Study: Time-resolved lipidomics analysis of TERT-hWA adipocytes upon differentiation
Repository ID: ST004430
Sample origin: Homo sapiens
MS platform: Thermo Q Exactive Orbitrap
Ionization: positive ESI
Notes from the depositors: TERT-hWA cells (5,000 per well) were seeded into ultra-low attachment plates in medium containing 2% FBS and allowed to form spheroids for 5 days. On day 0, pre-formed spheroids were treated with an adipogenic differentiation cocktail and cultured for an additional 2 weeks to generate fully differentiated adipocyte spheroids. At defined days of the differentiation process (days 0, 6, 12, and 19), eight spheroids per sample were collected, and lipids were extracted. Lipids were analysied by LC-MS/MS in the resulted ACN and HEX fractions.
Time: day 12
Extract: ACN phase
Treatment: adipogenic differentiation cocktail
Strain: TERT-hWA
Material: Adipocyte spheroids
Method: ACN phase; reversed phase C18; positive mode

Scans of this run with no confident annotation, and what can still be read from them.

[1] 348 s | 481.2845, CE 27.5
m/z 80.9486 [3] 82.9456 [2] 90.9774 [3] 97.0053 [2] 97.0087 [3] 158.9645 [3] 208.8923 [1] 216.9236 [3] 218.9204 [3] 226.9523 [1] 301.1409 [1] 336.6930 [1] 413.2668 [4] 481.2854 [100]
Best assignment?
Best ion formula, uncertain: C28H43NaO3P+. This ion alone may not settle the call.

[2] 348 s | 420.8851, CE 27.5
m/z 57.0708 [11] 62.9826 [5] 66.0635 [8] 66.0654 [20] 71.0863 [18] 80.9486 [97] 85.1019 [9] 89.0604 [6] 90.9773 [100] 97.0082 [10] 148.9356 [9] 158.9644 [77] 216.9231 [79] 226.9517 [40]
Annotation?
Likely inorganic or metal-containing ion.

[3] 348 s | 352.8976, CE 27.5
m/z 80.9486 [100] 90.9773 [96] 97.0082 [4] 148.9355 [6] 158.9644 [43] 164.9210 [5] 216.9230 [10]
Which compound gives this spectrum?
Likely inorganic or metal-containing ion.

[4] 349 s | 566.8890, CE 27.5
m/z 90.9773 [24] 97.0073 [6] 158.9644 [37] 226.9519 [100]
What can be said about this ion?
Likely inorganic or metal-containing ion.

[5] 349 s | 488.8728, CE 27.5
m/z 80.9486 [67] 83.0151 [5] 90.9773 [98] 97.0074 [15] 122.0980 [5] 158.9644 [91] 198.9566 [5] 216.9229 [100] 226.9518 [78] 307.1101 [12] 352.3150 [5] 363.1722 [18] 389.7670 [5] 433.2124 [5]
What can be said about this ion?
Likely inorganic or metal-containing ion.

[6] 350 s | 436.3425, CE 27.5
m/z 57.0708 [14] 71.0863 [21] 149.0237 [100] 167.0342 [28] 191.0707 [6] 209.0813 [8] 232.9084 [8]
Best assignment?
C26H46NO4+; most likely C26H42O4 as [M+NH4]+. No structure assigned. Likely class: Benzene and substituted derivatives.
Candidates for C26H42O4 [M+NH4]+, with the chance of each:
Dinonyl phthalate, CCCCCCCCCOC(=O)c1ccccc1C(=O)OCCCCCCCCC: 0.11
Octyl decyl phthalate, CCCCCCCCCCOC(=O)c1ccccc1C(=O)OCCCCCCCC: 0.05
1-O-heptyl 2-O-undecyl benzene-1,2-dicarboxylate, CCCCCCCCCCCOC(=O)c1ccccc1C(=O)OCCCCCCC: 0.04
bis(2-ethylheptyl) benzene-1,2-dicarboxylate, CCCCCC(CC)COC(=O)c1ccccc1C(=O)OCC(CC)CCCCC: 0.03
none of these: 0.77
Assigned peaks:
209.0813 = C11H13O4+
191.0707 = C11H11O3+
167.0342 = C8H7O4+
149.0237 = C8H5O3+
71.0863 = C5H11+
57.0708 = C4H9+

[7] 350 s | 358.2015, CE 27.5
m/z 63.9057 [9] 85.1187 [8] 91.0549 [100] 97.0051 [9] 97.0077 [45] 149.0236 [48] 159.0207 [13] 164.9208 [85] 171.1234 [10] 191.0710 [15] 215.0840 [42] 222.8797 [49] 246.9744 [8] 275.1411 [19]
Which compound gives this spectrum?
Best ion formula, uncertain: C21H28NO4+. This spectrum alone may not be enough to confirm it. Much of the strong signal is not assigned to this ion.

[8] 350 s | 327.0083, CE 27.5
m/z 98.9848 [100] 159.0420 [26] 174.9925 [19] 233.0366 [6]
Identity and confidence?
Best ion formula, uncertain: C9H19Cl3O4P+.

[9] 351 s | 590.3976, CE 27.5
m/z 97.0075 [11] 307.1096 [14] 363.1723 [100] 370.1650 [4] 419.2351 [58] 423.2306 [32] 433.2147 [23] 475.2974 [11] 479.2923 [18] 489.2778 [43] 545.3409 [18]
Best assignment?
Mass differences fit C2H7N to 545.3409. Formula candidates: C34H57NO5P+ 0.46. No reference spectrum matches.

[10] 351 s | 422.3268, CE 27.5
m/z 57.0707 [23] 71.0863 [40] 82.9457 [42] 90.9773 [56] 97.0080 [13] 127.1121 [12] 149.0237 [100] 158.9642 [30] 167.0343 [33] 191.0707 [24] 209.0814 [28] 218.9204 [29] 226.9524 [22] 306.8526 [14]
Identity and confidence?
C25H44NO4+; most likely C25H40O4 as [M+NH4]+. No structure assigned. Likely class: Benzene and substituted derivatives.
Candidates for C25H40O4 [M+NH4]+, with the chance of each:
3-O-nonyl 1-O-octyl benzene-1,3-dicarboxylate, CCCCCCCCCOC(=O)c1cccc(C(=O)OCCCCCCCC)c1: 0.04
1-O-propyl 3-O-tetradecyl benzene-1,3-dicarboxylate, CCCCCCCCCCCCCCOC(=O)c1cccc(C(=O)OCCC)c1: 0.04
1-O-propyl 4-O-tetradecyl benzene-1,4-dicarboxylate, CCCCCCCCCCCCCCOC(=O)c1ccc(C(=O)OCCC)cc1: 0.04
none of these: 0.88
Assigned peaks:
209.0814 = C11H13O4+
191.0707 = C11H11O3+
167.0343 = C8H7O4+
149.0237 = C8H5O3+
127.1121 = C8H15O+
71.0863 = C5H11+
57.0707 = C4H9+

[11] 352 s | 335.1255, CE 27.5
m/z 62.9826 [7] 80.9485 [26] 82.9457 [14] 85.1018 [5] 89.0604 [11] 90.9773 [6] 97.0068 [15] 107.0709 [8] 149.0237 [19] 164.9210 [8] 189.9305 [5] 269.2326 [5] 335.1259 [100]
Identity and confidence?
Ion formula C19H20NaO4+; adduct and structure open. This ion alone may not settle the call.

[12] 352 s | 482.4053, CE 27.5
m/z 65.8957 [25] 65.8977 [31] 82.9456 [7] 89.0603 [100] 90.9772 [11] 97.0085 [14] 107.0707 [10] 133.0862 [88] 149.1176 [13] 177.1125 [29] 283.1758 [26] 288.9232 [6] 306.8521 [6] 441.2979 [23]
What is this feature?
C25H56NO7+; most likely C25H52O7 as [M+NH4]+. No structure assigned. Likely class: Organooxygen compounds.
Candidates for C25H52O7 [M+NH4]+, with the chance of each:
CCCCCCCCCCCCCOCCOCCOCCOCCOCCOCCO: 0.27
CCCCCCCCCCCC(C)OCCOCCOCCOCCOCCOCCO (in silico): 0.08
none of these: 0.65
Assigned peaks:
283.1758 = C12H27O7+
149.1176 = C7H17O3+
107.0707 = C4H11O3+

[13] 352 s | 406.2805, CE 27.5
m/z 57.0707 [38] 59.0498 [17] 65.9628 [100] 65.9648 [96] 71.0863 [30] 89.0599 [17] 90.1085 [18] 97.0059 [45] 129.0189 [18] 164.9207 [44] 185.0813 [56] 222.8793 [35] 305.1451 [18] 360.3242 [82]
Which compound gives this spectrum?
Best ion formula, uncertain: C20H40NO7+. This spectrum alone may not be enough to confirm it. Much of the strong signal is not assigned to this ion.

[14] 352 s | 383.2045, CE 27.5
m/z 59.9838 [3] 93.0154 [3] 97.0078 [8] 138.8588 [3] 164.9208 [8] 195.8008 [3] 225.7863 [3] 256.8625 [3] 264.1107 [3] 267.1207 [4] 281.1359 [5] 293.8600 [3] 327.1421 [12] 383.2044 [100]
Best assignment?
Ion formula C18H32NaO7+; adduct and structure open. A better scan would help confirm this.

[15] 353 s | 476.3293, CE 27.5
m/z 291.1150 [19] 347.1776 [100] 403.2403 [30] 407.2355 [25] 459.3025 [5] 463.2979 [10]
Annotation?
[M+NH4]+ of C28H43O3P; best candidate, uncertain: bis(2,4-ditert-butylphenyl) hydrogen phosphite, CC(C)(C)c1ccc(OP(O)Oc2ccc(C(C)(C)C)cc2C(C)(C)C)c(C(C)(C)C)c1. Likely class: Benzene and substituted derivatives.
Candidates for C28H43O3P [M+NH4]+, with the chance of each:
bis(2,4-ditert-butylphenyl) hydrogen phosphite, CC(C)(C)c1ccc(OP(O)Oc2ccc(C(C)(C)C)cc2C(C)(C)C)c(C(C)(C)C)c1: 0.57
none of these: 0.43
Assigned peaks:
459.3025 = C28H44O3P+ (loss of NH3)
403.2403 = C24H36O3P+ (loss of C4H11N)
347.1776 = C20H28O3P+
291.1150 = C16H20O3P+

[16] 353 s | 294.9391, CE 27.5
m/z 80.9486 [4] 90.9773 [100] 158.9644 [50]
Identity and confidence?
Likely inorganic or metal-containing ion.

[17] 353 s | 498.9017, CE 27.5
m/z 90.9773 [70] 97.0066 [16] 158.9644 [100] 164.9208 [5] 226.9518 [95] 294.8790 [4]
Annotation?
Likely salt cluster ion: C7H3O10F6Na6+.

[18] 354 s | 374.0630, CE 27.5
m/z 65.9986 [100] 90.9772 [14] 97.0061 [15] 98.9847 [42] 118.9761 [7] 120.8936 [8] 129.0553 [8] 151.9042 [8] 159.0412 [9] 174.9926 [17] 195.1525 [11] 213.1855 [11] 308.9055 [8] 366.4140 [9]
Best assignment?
Likely inorganic or metal-containing ion. A better scan would help confirm this.

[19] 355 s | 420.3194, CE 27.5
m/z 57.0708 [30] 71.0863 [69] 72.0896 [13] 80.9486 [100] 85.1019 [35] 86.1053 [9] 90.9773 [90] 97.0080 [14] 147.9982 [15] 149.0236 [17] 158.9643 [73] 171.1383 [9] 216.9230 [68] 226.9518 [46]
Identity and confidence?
Ion formula C26H43O4+; adduct and structure open. The selected precursor is its M+1 isotope peak.

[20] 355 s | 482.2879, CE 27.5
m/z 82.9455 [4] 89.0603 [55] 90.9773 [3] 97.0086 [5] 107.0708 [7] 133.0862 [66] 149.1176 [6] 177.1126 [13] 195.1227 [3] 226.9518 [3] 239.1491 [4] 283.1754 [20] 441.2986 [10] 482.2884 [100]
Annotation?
By mass alone: 149.1176 C7H17O3+, 133.0862 C6H13O3+, 107.0708 C4H11O3+, 89.0603 C4H9O2+. Commonly read as 133.0862 (polyethylene glycol unit), 89.0603 (polyethylene glycol unit), though other structures fit. Formula: undetermined. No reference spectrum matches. The spectrum may be mixed.

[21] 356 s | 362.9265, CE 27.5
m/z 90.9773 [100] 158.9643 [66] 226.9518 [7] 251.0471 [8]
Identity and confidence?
Likely salt cluster ion: C5H5O10Na6+.

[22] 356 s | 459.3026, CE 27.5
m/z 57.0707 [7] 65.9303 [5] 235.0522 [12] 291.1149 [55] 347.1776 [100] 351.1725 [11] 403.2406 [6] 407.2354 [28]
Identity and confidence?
[M+H]+ of C28H43O3P; best candidate, uncertain: bis(2,4-ditert-butylphenyl) hydrogen phosphite, CC(C)(C)c1ccc(OP(O)Oc2ccc(C(C)(C)C)cc2C(C)(C)C)c(C(C)(C)C)c1. Likely class: Benzene and substituted derivatives.
Candidates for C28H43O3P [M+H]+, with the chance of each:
bis(2,4-ditert-butylphenyl) hydrogen phosphite, CC(C)(C)c1ccc(OP(O)Oc2ccc(C(C)(C)C)cc2C(C)(C)C)c(C(C)(C)C)c1: 0.60
none of these: 0.40
Assigned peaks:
403.2406 = C24H36O3P+ (loss of C4H8)
347.1776 = C20H28O3P+
291.1149 = C16H20O3P+
235.0522 = C12H12O3P+
57.0707 = C4H9+

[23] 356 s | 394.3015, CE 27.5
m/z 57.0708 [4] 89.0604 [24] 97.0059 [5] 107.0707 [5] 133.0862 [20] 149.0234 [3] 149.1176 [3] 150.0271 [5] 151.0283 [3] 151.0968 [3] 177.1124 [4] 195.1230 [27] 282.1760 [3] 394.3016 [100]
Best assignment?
Ion formula C22H42NaO4+; adduct and structure open. The selected precursor is its M+1 isotope peak.

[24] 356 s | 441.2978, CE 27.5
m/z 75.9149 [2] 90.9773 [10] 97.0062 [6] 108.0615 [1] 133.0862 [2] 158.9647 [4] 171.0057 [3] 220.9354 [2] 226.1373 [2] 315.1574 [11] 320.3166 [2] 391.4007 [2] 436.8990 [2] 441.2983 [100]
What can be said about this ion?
Likely Diisononyl phthalate, CC(C)CCCCCCOC(=O)c1ccccc1C(=O)OCCCCCCC(C)C or a close isomer (C26H42O4, [M+Na]+).

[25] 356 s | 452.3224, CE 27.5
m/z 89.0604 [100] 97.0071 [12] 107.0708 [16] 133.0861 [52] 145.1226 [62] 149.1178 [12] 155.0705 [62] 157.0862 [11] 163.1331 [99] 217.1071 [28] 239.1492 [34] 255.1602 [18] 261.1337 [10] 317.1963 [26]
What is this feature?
[M+NH4]+ of C22H42O8, probably Bis[2-(2-butoxyethoxy)ethyl] hexandioate, CCCCOCCOCCOC(=O)CCCCC(=O)OCCOCCOCCCC.
Candidates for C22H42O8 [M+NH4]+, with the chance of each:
Bis[2-(2-butoxyethoxy)ethyl] hexandioate, CCCCOCCOCCOC(=O)CCCCC(=O)OCCOCCOCCCC: 0.71
none of these: 0.29
Assigned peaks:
239.1492 = C10H23O6+
217.1071 = C10H17O5+
163.1331 = C8H19O3+
157.0862 = C8H13O3+
155.0705 = C8H11O3+
149.1178 = C7H17O3+
145.1226 = C8H17O2+
133.0861 = C6H13O3+
107.0708 = C4H11O3+
89.0604 = C4H9O2+

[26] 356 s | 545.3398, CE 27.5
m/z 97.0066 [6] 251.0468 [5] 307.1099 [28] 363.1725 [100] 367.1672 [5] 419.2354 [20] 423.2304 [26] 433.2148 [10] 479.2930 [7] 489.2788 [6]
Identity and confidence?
Formula candidates: C32H50O5P+ 0.45. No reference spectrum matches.

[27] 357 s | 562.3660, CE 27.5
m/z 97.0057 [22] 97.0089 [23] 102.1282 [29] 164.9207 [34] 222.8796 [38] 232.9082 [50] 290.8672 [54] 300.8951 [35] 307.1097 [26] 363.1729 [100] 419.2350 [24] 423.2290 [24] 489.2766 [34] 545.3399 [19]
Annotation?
Mass differences fit NH3 to 545.3399. By mass alone: 102.1282 C6H16N+. Formula: undetermined. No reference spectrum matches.

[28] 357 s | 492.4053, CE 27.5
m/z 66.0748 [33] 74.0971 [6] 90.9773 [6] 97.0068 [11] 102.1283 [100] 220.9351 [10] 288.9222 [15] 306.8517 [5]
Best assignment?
Best ion formula, uncertain: C30H54NO4+.
Assigned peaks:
102.1283 = C6H16N+
74.0971 = C4H12N+

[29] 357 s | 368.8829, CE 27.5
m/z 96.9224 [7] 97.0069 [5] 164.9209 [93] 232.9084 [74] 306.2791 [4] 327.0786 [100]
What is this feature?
Likely inorganic or metal-containing ion. The spectrum may be mixed.
